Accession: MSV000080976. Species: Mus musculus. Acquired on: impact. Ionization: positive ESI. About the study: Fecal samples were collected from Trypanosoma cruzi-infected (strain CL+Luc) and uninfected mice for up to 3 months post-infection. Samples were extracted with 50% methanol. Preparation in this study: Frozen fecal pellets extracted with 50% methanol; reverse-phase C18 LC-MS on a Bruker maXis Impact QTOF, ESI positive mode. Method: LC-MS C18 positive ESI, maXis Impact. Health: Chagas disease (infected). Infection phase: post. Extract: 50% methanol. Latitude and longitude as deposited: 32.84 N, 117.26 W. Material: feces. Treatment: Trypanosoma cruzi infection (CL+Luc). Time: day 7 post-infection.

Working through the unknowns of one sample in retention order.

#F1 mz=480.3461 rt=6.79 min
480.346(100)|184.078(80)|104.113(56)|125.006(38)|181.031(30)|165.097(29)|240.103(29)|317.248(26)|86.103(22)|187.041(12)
The ion is C24H51NO6P+. Much of the strong signal is not assigned to this ion.

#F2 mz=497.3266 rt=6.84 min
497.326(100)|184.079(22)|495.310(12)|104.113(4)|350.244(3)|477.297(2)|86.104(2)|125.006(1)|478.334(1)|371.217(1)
Tentative composition C29H46NaO5+. A better scan would help confirm this.

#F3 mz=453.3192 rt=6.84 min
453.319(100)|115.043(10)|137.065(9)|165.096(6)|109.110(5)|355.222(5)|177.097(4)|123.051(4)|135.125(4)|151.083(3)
Tentative composition C24H46NaO6+. A better scan would help confirm this.

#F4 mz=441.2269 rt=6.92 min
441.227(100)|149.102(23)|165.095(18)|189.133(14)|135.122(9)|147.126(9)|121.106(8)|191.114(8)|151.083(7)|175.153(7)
The ion is C24H34NaO6+. A better scan would help confirm this.

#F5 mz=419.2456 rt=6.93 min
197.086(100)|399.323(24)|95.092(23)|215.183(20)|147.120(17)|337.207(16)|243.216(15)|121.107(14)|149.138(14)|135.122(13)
Tentative composition C24H35O6+. A better scan would help confirm this. Much of the strong signal is not assigned to this ion.

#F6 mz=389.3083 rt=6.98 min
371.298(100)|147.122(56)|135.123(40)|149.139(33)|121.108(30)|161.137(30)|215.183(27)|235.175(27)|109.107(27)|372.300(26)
The ion is C25H41O3+. A better scan would help confirm this. Much of the strong signal is not assigned to this ion.

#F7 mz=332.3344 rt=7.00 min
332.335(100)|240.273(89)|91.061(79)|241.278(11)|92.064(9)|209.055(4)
The ion is C23H42N+. A better scan would help confirm this. Much of the strong signal is not assigned to this ion.

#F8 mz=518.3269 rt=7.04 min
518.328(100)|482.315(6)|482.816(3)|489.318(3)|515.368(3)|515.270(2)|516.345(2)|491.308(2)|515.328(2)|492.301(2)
Tentative composition C26H49NO7P+. A better scan would help confirm this.

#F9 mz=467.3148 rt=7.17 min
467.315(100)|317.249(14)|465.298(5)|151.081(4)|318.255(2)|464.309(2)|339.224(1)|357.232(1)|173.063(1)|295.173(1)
Tentative composition C28H44NaO4+. A better scan would help confirm this.

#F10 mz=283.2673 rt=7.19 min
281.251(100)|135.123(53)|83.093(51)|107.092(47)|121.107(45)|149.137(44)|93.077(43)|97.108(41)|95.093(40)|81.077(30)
Tentative composition C18H35O2+. Much of the strong signal is not assigned to this ion.

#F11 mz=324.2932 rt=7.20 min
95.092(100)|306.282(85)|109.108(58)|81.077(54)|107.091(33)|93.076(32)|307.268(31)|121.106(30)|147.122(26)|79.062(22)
Tentative composition C20H38NO2+. A better scan would help confirm this. Much of the strong signal is not assigned to this ion.

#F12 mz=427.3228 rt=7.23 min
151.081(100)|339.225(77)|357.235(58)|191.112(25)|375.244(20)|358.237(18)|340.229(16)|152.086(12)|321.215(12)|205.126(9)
Likely formula C28H42O3 ([M+H]+, ion C28H43O3+). Much of the strong signal is not assigned to this ion.

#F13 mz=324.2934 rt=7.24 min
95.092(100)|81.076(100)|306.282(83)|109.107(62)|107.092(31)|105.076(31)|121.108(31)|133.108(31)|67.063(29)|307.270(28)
Tentative composition C20H38NO2+. A better scan would help confirm this. Much of the strong signal is not assigned to this ion.

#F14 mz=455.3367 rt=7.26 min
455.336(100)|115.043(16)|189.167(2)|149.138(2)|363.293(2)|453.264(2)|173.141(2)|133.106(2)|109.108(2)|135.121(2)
Tentative composition C24H48NaO6+. A better scan would help confirm this.

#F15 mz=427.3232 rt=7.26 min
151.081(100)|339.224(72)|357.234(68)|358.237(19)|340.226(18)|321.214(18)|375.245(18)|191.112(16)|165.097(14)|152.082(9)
Tentative composition C28H43O3+. Much of the strong signal is not assigned to this ion.

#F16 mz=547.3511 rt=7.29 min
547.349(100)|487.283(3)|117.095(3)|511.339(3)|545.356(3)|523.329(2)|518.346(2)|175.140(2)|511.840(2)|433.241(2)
No confident formula. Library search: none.

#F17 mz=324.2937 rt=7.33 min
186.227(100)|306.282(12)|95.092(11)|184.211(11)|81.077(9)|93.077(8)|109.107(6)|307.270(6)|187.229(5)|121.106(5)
The ion is C20H38NO2+. Much of the strong signal is not assigned to this ion.

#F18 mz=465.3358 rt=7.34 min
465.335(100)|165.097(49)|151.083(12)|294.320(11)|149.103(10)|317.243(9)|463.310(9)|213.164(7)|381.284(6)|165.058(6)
Tentative composition C29H46NaO3+. This ion alone may not settle the call.

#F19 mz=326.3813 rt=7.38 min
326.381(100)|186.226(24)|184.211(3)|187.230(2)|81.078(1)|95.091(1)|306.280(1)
Tentative composition C22H48N+. A better scan would help confirm this.

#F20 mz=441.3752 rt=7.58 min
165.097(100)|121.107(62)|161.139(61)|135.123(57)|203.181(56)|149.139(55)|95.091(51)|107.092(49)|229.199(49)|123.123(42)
Tentative composition C30H49O2+. Much of the strong signal is not assigned to this ion.

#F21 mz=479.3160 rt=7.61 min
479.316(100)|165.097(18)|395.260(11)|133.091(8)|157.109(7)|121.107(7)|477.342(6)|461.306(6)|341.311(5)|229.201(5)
Tentative composition C29H44NaO4+. A better scan would help confirm this.

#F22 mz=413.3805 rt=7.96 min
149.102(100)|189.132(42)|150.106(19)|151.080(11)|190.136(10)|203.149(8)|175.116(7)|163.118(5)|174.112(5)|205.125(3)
Tentative composition C29H49O+. A better scan would help confirm this. Much of the strong signal is not assigned to this ion.

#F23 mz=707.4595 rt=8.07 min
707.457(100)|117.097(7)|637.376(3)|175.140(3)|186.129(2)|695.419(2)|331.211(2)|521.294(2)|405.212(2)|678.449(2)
Tentative composition C34H68NaO13+. A better scan would help confirm this.

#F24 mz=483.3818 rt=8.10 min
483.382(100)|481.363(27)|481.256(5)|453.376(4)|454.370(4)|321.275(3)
Tentative composition C30H52NaO3+. A better scan would help confirm this.

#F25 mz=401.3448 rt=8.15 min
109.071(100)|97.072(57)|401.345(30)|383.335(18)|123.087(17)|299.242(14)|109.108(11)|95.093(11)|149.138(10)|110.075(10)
Likely formula C27H44O2 ([M+H]+, ion C27H45O2+). Much of the strong signal is not assigned to this ion.

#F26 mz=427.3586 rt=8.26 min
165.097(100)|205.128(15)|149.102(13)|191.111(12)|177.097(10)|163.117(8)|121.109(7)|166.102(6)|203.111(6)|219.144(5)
Tentative composition C29H47O2+. A better scan would help confirm this. Much of the strong signal is not assigned to this ion.

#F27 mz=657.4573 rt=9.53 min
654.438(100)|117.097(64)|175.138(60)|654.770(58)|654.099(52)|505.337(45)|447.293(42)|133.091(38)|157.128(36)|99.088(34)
Tentative composition C34H66NaO10+. The call may need more than this one scan. Much of the strong signal is not assigned to this ion.

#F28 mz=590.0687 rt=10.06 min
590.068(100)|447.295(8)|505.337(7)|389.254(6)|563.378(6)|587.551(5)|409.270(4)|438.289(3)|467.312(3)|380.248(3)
Likely inorganic or metal-containing ion. A better scan would help confirm this.

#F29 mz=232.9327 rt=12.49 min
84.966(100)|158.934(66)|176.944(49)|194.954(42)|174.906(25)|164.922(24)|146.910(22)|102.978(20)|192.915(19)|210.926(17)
Likely inorganic or metal-containing ion.
